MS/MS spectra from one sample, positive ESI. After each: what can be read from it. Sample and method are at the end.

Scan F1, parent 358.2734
181.0593; 5 | 190.0990; 5 | 191.1432; 100 = C13H19O+ | 192.1440; 11 | 208.1096; 5 | 218.1156; 8 | 276.0274; 5 | 325.2114; 13 | 326.2249; 6 | 342.1874; 5
C23H36NO2+; most likely C23H32O2 as [M+NH4]+. No structure assigned. Class: Benzene and substituted derivatives. It comes off at 7.4 min.
Ranked candidates for C23H32O2 [M+NH4]+: CC(C)(C)c1cc(C(C)(C)c2ccc(O)c(C(C)(C)C)c2)ccc1O, p=0.09; Cc1cc(O)c(C(C)C)cc1C(C)(C)c1cc(C(C)C)c(O)cc1C, p=0.04; none of these, p=0.87

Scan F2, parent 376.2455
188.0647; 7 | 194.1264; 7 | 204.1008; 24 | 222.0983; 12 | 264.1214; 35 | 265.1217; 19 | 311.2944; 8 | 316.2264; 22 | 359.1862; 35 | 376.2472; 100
Ion formula probably C20H35NNaO4+. This scan alone may not settle the call. It comes off at 7.5 min.

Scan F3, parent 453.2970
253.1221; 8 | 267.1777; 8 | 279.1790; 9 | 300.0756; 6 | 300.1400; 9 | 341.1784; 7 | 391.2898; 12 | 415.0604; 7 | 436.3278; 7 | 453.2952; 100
Ion formula probably C27H42NaO4+. Another ion of the same compound would help confirm this. It comes off at 7.5 min.

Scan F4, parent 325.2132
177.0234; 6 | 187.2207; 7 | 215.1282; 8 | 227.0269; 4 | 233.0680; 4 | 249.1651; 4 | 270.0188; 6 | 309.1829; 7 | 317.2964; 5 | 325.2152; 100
Composition C20H30NaO2+; not identified further. Another ion of the same compound would help confirm this. It comes off at 7.6 min.

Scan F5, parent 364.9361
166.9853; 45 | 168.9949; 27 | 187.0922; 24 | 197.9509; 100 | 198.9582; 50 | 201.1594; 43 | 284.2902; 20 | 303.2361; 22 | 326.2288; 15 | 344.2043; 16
Likely inorganic or metal-containing ion. This scan alone may not settle the call. It comes off at 7.6 min.

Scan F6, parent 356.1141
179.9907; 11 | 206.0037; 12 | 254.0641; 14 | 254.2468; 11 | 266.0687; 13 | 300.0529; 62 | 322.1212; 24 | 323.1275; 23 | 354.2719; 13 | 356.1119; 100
Ion formula probably C20H22NOS2+. This scan alone may not settle the call. It comes off at 7.7 min.

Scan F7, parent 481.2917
197.0841; 2 | 260.1071; 3 | 276.1452; 2 | 355.2223; 58 = C21H32NaO3+ | 356.2284; 10 | 357.2222; 4 = C26H29O+ | 373.2398; 3 | 419.1901; 2 | 463.2806; 4 = C28H40NaO4+ (H2O lost) | 481.2921; 100 = C28H42NaO5+ precursor
C28H42NaO5+; most likely C28H42O5 as [M+Na]+. No structure assigned. This scan alone may not settle the call. It comes off at 7.7 min.
Ranked candidates for C28H42O5 [M+Na]+: Chaxine B, CC(C)C(C)C=CC(C)C1CCC2C(=CC(=O)OC3(C)CCC(O)CC3=O)C(=O)CCC21C, p=0.30; CC(C)C(C)C=CC(C)C1CCC2C(=CC(=O)OC3CCC(C)(O)C(=O)C3)C(=O)CCC21C, p=0.03; none of these, p=0.67

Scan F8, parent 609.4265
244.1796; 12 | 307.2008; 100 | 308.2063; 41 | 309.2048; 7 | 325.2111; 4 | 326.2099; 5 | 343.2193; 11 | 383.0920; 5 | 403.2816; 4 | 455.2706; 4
Composition C40H58NaO3+; not identified further. Another ion of the same compound would help confirm this. It comes off at 7.8 min.

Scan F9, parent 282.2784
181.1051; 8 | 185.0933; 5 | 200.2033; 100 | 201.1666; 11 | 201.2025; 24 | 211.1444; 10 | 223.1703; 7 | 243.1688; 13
Composition C18H36NO+; not identified further. This scan alone may not settle the call. Some main peaks are unassigned, so the spectrum may be mixed. It comes off at 7.8 min.

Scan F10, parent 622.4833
201.1646; 12 = C15H21+ | 247.1668; 3 | 257.2263; 21 = C19H29+ | 258.2307; 5 | 267.2084; 4 | 285.2180; 9 | 303.2321; 100 = C20H31O2+ | 304.2358; 17 | 305.2541; 6 | 325.2140; 10
Composition C40H64NO4+; not identified further. This scan alone may not settle the call. It comes off at 7.8 min.

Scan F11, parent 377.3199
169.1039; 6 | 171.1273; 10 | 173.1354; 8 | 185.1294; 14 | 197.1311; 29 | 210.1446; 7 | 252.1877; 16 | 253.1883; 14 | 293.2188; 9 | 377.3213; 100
Ion formula probably C28H41+. It comes off at 7.8 min.

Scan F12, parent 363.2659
175.1510; 15 | 193.1264; 18 | 201.1650; 73 | 202.1662; 23 | 229.1613; 18 | 257.2266; 100 = C19H29+ | 258.2346; 19 = C19H30+• | 267.2073; 19 = C15H27N2O2+ (C6H8O lost) | 285.2165; 18 = C15H29N2O3+ (C6H6 lost) | 303.2301; 42 = C20H31O2+ (CH4N2O lost)
Ion formula probably C21H35N2O3+. This scan alone may not settle the call. It comes off at 7.8 min.

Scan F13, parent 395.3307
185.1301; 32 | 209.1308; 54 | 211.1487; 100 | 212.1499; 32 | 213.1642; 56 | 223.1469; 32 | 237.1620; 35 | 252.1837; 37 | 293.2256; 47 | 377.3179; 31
Ion formula probably C28H43O+. Some main peaks are unassigned, so the spectrum may be mixed. It comes off at 7.9 min.

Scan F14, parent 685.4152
193.1236; 11 | 211.1330; 100 = C12H19O3+ | 212.1369; 13 | 229.1428; 73 = C12H21O4+ | 321.1693; 7 = C18H25O5+ | 329.2306; 10 = C18H33O5+ | 339.1825; 13 | 357.1909; 9 = C18H29O7+ | 439.2675; 18 = C24H39O7+ | 457.2791; 9 = C24H41O8+
Ion formula probably C36H61O12+. It comes off at 7.9 min.

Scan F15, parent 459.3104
173.0974; 10 | 191.1075; 23 | 199.1478; 15 = C15H19+ | 219.2099; 20 = C16H27+ | 220.2135; 9 | 227.1432; 18 = C16H19O+ | 231.1355; 12 | 245.1544; 21 = C16H21O2+ | 315.2314; 100 = C21H31O2+ | 316.2329; 20
Composition C28H43O5+; not identified further. This scan alone may not settle the call. It comes off at 8.0 min.
Ranked candidates for C28H42O5 [M+H]+: Chaxine B, CC(C)C(C)C=CC(C)C1CCC2C(=CC(=O)OC3(C)CCC(O)CC3=O)C(=O)CCC21C, p=0.12; CC(C)C(C)C=CC(C)C1CCC2C(=CC(=O)OC3CCC(C)(O)C(=O)C3)C(=O)CCC21C, p=0.03; none of these, p=0.85

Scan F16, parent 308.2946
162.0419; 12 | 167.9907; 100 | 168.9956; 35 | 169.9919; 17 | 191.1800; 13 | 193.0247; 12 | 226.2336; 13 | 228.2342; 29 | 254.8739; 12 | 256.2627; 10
Ion formula probably C20H38NO+. This scan alone may not settle the call. It comes off at 8.0 min.

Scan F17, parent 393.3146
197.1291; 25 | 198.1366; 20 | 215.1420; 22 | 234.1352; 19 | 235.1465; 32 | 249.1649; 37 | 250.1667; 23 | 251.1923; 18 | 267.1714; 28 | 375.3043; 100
Ion formula probably C28H41O+. Some main peaks are unassigned, so the spectrum may be mixed. It comes off at 8.1 min.

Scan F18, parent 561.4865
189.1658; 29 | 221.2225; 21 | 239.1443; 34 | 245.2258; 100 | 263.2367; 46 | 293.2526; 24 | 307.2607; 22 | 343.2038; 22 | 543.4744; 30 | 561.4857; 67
Ion formula probably C36H65O4+. It comes off at 8.1 min.

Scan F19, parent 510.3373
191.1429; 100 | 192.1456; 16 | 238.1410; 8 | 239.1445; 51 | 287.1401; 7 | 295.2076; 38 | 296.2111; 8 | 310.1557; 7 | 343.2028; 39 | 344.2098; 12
Ion formula probably C35H44NO2+. This scan alone may not settle the call. It comes off at 8.1 min.

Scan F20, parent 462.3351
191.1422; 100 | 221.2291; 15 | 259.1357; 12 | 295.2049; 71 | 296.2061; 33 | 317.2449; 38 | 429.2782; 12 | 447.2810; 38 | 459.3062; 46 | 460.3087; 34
Ion formula probably C31H44NO2+. This scan alone may not settle the call. It comes off at 8.2 min.

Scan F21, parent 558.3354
239.1428; 100 = C17H19O+ | 240.1456; 19 | 275.1260; 3 | 281.1493; 3 | 343.2069; 59 = C25H27O+ | 343.2651; 3 | 344.2149; 9 | 360.1910; 3 | 385.2114; 4 | 463.2639; 5 = C33H35O2+ (C6H9N lost)
Ion formula probably C39H44NO2+. It comes off at 8.2 min.

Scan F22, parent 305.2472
175.1498; 18 | 177.1637; 18 = C13H21+ | 189.1640; 20 = C14H21+ | 203.1812; 45 | 204.1774; 9 | 245.2244; 9 | 259.2409; 100 = C19H31+ (CH2O2 lost) | 260.2453; 34 | 269.2241; 7 | 287.2255; 8
C20H33O2+; most likely C20H32O2 as [M+H]+. No structure assigned. It comes off at 8.2 min.
Ranked candidates for C20H32O2 [M+H]+: 8-Abietenic acid, CC(C)C1CCC2=C(CCC3C(C)(C(=O)O)CCCC23C)C1, p=0.25; Dihydroisopimaric acid, CCC1(C)CCC2C(=CCC3C(C)(C(=O)O)CCCC23C)C1, p=0.09; none of these, p=0.66

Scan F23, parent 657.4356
219.1736; 14 = C15H23O+ | 267.1226; 100 = C14H19O5+ | 268.1313; 13 = C14H20O5+• | 323.1852; 89 = C18H27O5+ | 324.1857; 28 | 415.1755; 33 = C23H27O7+ | 416.1812; 12 | 471.2395; 14 = C27H35O7+ | 472.2413; 14 | 527.3008; 29 = C31H43O7+
[M+H]+ of C39H60O8; best candidate, uncertain: CC(C)(C)c1cc(CCC(=O)OCC(CO)(CO)COC(=O)CCc2cc(C(C)(C)C)c(O)c(C(C)(C)C)c2)cc(C(C)(C)C)c1O. Class: Benzene and substituted derivatives. It comes off at 8.2 min.
Ranked candidates for C39H60O8 [M+H]+: CC(C)(C)c1cc(CCC(=O)OCC(CO)(CO)COC(=O)CCc2cc(C(C)(C)C)c(O)c(C(C)(C)C)c2)cc(C(C)(C)C)c1O, p=0.62; CC(C)(C)c1cc(CCC(=O)OCC(C)(COC(=O)CCc2cc(C(C)(C)C)c(O)c(C(C)(C)C)c2)C(O)O)cc(C(C)(C)C)c1O, p=0.07; none of these, p=0.31

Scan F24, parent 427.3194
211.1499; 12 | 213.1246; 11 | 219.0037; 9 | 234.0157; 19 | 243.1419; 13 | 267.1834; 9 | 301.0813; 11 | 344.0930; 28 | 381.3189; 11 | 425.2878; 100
Ion formula probably C28H43O3+. This scan alone may not settle the call. Some main peaks are unassigned, so the spectrum may be mixed. It comes off at 8.2 min.

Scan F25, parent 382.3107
173.1273; 3 | 182.1533; 2 = C11H20NO+ | 187.1483; 3 = C14H19+ | 223.1533; 3 | 225.1740; 4 | 256.2167; 3 | 267.2201; 3 | 300.2321; 44 = C20H30NO+ (C6H10 lost) | 301.2304; 5 | 382.3098; 100 = C26H40NO+ precursor
Ion formula probably C26H40NO+. It comes off at 8.3 min.
Ranked candidates for C26H39NO [M+H]+: C=C1CC23CCC4C(C)(C(=O)NC5CCCCC5)CCCC4(C)C2=CCC1C3, p=0.18; CC1=C2OC3C(C)CCC(C)C4C5CC(C=C1)C2C34CCN5C(C)(C)C1CC1, p=0.06; CCC1(C)CC2CC(C)(C(=O)NC3CCCCC3)CC(c3ccccc3)(C2)C1, p=0.03; none of these, p=0.73

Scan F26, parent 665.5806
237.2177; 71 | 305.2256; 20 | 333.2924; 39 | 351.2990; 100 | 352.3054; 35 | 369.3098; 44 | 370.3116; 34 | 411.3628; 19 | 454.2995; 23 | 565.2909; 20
Ion formula probably C40H77N2O5+. Some main peaks are unassigned, so the spectrum may be mixed. It comes off at 8.3 min.

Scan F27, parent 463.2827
249.1565; 2 | 257.1054; 2 | 355.2243; 43 = C21H32NaO3+ | 356.2273; 9 | 373.2354; 3 | 374.2386; 2 | 429.2764; 2 | 443.3654; 2 | 460.3136; 2 | 463.2792; 100 = C28H40NaO4+ precursor
Ion formula probably C28H40NaO4+. This scan alone may not settle the call. It comes off at 8.3 min.
Ranked candidates for C28H40O4 [M+Na]+: Jiangxienone, CC(C)C(C)C=CC(C)C1CCC2C(=CC(=O)OC3(C)CCC=CC3=O)C(=O)CCC21C, p=0.29; none of these, p=0.71

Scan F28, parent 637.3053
239.0486; 4 | 337.0226; 24 = C11H15O8P2+ | 393.0864; 39 = C15H23O8P2+ | 394.0913; 5 | 469.1184; 7 = C21H27O8P2+ | 525.1779; 55 = C25H35O8P2+ | 526.1812; 13 | 581.2420; 100 = C29H43O8P2+ (C4H8 lost) | 582.2452; 35 | 637.3061; 11 = C33H51O8P2+ precursor
Ion formula probably C33H51O8P2+. It comes off at 8.3 min.
Ranked candidates for C33H50O8P2 [M+H]+: CC(C)(C)c1ccc(OP2(=O)OCC3(CO2)COP(=O)(Oc2ccc(C(C)(C)C)cc2C(C)(C)C)OC3)c(C(C)(C)C)c1, p=0.47; none of these, p=0.53

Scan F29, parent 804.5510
418.2973; 40 | 597.4994; 10 | 599.4991; 49 = C37H68NaO4+ | 600.5105; 12 | 621.4856; 100 | 622.4893; 47 | 623.4952; 27 | 745.4785; 77 = C41H71NaO8P+ (C3H9N lost) | 746.4736; 34 = C40H70NNaO8P+ (C4H10 lost) | 804.5470; 53 = C44H80NNaO8P+ precursor
A weak lead: PC 36:4, C44H80NO8P, [M+Na]+. It comes off at 8.4 min.

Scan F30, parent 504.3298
190.1258; 14 | 234.1103; 13 = C11H17NNaO3+ | 236.1264; 23 = C11H19NNaO3+ | 254.1341; 12 | 332.1870; 17 | 392.2040; 39 = C19H31NNaO6+ | 444.3079; 50 = C25H43NNaO4+ (C2H4O2 lost) | 445.3197; 15 = C27H43NO4+• | 448.2653; 13 = C23H39NNaO6+ (C4H8 lost) | 504.3300; 100 = C27H47NNaO6+ precursor
C27H47NNaO6+; most likely C27H47NO6 as [M+Na]+. No structure assigned. This scan alone may not settle the call. It comes off at 8.4 min.

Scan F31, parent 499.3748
179.1096; 11 | 181.1209; 11 | 181.1741; 11 | 190.1228; 47 = C12H16NO+ | 208.1322; 26 = C12H18NO2+ | 218.1204; 16 | 236.1275; 100 = C13H18NO3+ | 254.1375; 34 = C13H20NO4+ | 277.1948; 13 | 341.2075; 11 = C17H29N2O5+
Ion formula probably C27H51N2O6+. Another ion of the same compound would help confirm this. It comes off at 8.4 min.

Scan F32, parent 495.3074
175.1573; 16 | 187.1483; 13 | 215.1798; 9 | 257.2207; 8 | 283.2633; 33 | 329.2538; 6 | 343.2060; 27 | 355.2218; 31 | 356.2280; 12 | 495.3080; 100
Ion formula probably C29H44NaO5+. This scan alone may not settle the call. It comes off at 8.5 min.

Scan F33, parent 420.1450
183.0800; 14 = C13H11O+ | 225.1636; 23 = C17H21+ | 236.0581; 28 | 253.1597; 47 | 260.0206; 67 = C13H10NOS2+ | 316.0827; 53 = C17H18NOS2+ | 317.0862; 15 | 364.0829; 100 = C21H18NOS2+ (C4H8 lost) | 365.0918; 20 | 420.1506; 14
Ion formula probably C25H26NOS2+. This scan alone may not settle the call. It comes off at 8.5 min.

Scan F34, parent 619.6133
228.2312; 22 = C14H30NO+ | 229.2350; 5 | 310.3102; 100 = C20H40NO+ | 311.3113; 25 | 312.3187; 3
Ion formula probably C40H79N2O2+. It comes off at 8.5 min.

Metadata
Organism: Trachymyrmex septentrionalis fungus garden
Instrument: maXis
Material: fungus garden
Method: C18 reversed phase, ESI, maXis Q-TOF
Extract: dichloromethane/methanol
Title: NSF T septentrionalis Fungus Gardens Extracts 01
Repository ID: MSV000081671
